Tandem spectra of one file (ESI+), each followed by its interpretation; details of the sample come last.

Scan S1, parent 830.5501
m/z 184.0724: 13
m/z 647.4849: 100
m/z 648.4879: 41
m/z 649.4937: 9
m/z 771.4773: 81 C39H73NaO11P+
m/z 772.4810: 33
m/z 773.4854: 9
m/z 830.5506: 64
Assignment: Probably PC 34:1;O3, C42H82NO11P, as [M+Na]+. Eluted at 406 s.

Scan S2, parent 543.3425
m/z 104.1066: 27 C5H14NO+
m/z 146.9813: 12
m/z 184.0718: 6 C5H15NO4P+
m/z 341.3024: 12 C21H41O3+
m/z 485.2599: 3
m/z 487.2761: 100 C20H44N2O9P+
m/z 488.2787: 8
Assignment: A weak lead: LPS 18:0, C24H48NO9P, [M+NH4]+. This ion alone may not settle the call. Eluted at 389 s.

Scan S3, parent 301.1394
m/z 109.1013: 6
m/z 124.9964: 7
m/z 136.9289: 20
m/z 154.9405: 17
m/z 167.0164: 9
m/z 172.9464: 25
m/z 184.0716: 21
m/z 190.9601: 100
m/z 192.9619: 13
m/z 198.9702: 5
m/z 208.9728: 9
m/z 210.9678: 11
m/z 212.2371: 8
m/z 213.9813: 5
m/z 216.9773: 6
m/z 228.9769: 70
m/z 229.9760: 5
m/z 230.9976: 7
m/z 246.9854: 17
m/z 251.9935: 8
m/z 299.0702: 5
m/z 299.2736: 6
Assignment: Tentative composition C16H22NaO4+. This ion alone may not settle the call. Much of the strong signal is not assigned to this ion. Eluted at 383 s.

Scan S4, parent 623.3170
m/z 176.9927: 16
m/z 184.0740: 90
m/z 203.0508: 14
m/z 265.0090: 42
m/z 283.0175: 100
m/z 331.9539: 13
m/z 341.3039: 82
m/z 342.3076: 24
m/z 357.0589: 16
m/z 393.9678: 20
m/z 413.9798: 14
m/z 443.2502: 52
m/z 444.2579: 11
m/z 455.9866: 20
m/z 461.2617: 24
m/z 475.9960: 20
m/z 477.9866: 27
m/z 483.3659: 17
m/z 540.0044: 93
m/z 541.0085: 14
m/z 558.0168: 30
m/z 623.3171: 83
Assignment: Mass differences fit C6H10O5 to 461.2617, C6H12O6 to 443.2502. Eluted at 401 s.

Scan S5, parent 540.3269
m/z 98.9856: 6
m/z 102.0551: 58 C4H8NO2+
m/z 104.1079: 12 C5H14NO+
m/z 109.1020: 4
m/z 120.0663: 4 C4H10NO3+
m/z 125.0009: 4
m/z 155.0110: 17
m/z 173.0204: 4
m/z 182.0225: 4
m/z 184.0244: 3
m/z 184.0741: 63
m/z 185.0785: 7
m/z 198.0891: 5
m/z 267.2672: 6 C18H35O+
m/z 285.2766: 4
m/z 341.3024: 100 C21H41O3+
m/z 342.3059: 20
m/z 343.3070: 4
m/z 368.3147: 7 C22H42NO3+
m/z 483.2470: 4
m/z 485.2533: 4
Assignment: C25H51NO9P+; most likely C25H50NO9P as [M+H]+. No structure assigned. Eluted at 393 s.
Possible structures for C25H50NO9P [M+H]+ (probability): CCCCCCCCCCCCCCCCCC(=O)OCC(O)COP(=O)(O)OCC(N)C(=O)OC 0.10 | CCCCCCCCCCCCCCCCCC(=O)OCC(O)COP(=O)(O)OCC(NC)C(=O)O 0.04 | CCCCCCCCCCCCCCCCCC(=O)OCC(O)COP(=O)(O)OC(C)C(N)C(=O)O 0.04 | none of these 0.82

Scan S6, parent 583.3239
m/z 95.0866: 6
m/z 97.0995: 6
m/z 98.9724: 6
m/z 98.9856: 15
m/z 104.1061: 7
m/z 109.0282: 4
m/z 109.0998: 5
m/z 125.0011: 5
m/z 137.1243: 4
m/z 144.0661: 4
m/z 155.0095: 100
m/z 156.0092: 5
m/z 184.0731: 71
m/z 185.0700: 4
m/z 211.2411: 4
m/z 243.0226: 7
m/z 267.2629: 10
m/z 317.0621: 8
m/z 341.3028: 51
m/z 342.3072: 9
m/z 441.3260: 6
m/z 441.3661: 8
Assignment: By mass alone: 104.1061 C5H14NO+, 97.0995 C7H13+, 95.0866 C7H11+. Eluted at 402 s.

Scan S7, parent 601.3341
m/z 98.9845: 4 H4O4P+
m/z 155.0098: 13 C3H8O5P+
m/z 173.0209: 4
m/z 184.0732: 4
m/z 261.0352: 4
m/z 267.2662: 3
m/z 341.3029: 100 C21H41O3+
m/z 342.3064: 23
m/z 343.3105: 3
Assignment: Probably LPI 18:0, C27H53O12P, as [M+H]+. Eluted at 400 s.

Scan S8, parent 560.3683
m/z 104.1065: 24 C5H14NO+
m/z 105.1115: 4
m/z 146.9814: 29 C2H5NaO4P+
m/z 184.0723: 38
m/z 185.0755: 3
m/z 355.3188: 26 C22H43O3+
m/z 356.3256: 4
m/z 388.3061: 8
m/z 448.3173: 7
m/z 457.2633: 4 C22H43NaO6P+
m/z 501.2948: 100 C24H47NaO7P+
m/z 502.3002: 22
m/z 503.3057: 5
m/z 560.3663: 6 precursor
Assignment: A weak lead: LPC 19:0, C27H56NO7P, [M+Na]+. Eluted at 402 s.

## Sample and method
Source given for the study: animalia
MS platform: maXis
Preparation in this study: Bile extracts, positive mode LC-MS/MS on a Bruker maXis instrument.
Method: positive mode LC-MS/MS, maXis
Material: bile
Data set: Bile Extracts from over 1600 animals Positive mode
